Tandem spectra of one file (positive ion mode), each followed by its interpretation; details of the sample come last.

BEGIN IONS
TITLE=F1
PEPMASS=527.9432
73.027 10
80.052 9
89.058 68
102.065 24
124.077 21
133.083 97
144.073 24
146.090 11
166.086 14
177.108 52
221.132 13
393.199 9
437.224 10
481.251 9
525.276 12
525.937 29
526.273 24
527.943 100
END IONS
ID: Small ions: 102.065 C3H8N3O+, 73.027 C3H5O2+. No confident formula. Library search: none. Elutes at 290 s.

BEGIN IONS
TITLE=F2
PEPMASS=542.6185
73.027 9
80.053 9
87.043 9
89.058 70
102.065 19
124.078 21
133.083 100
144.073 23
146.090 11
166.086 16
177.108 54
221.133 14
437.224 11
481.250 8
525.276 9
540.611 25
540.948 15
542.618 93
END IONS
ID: Small ions: 102.065 C3H8N3O+, 87.043 C4H7O2+, 73.027 C3H5O2+. No confident formula. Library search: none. Elutes at 291 s.

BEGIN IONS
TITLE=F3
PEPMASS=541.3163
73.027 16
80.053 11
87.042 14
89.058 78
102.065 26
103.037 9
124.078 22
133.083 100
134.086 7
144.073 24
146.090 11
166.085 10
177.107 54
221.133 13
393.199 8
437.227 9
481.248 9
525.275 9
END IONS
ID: Small ions: 102.065 C3H8N3O+, 73.027 C3H5O2+. No confident formula. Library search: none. Elutes at 293 s.

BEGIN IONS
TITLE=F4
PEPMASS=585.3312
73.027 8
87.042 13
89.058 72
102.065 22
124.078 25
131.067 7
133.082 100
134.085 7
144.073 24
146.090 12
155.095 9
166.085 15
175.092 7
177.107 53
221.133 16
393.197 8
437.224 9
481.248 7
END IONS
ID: Small ions: 102.065 C3H8N3O+, 73.027 C3H5O2+. No confident formula. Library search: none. Elutes at 297 s.

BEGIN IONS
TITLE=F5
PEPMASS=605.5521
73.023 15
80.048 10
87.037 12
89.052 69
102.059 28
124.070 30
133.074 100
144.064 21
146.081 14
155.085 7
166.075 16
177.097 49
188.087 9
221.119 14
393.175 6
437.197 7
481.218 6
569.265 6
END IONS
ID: Small ions: 155.085 C12H11+, 146.081 C6H12NO3+. No confident formula. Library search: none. Elutes at 312 s.

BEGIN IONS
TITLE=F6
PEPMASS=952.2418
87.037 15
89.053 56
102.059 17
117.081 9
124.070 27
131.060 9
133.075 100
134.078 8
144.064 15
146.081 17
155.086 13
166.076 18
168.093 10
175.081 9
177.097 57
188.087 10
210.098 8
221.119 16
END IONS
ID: Small ions: 155.086 C12H11+, 146.081 C6H12NO3+. No confident formula. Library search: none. Elutes at 333 s.

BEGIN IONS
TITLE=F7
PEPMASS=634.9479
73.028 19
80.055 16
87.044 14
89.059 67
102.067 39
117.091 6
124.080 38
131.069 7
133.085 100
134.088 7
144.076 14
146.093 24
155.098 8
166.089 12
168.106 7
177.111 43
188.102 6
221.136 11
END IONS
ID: Small ions: 144.076 C5H10N3O2+, 89.059 C4H9O2+, 87.044 C4H7O2+, 73.028 C3H5O2+. Possible markers: 89.059 (polyethylene glycol unit). No confident formula. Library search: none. Elutes at 338 s.

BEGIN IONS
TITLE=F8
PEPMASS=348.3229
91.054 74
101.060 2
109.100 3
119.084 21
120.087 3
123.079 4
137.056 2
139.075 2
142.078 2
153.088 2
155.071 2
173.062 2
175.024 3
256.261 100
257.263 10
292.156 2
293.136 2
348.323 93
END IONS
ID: The ion is C23H42NO+. This scan alone may not settle the call. Elutes at 353 s.

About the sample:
Sample origin: Homo sapiens
MS platform: maXis
This injection: material: feces (swab extract); extract: 90% ethanol, resuspended in 50% methanol; method: C18 RP-UHPLC, positive ESI, Bruker maXis Impact HD
Data set: feeding study
Tags: human, fecal, swab wash test
Accession: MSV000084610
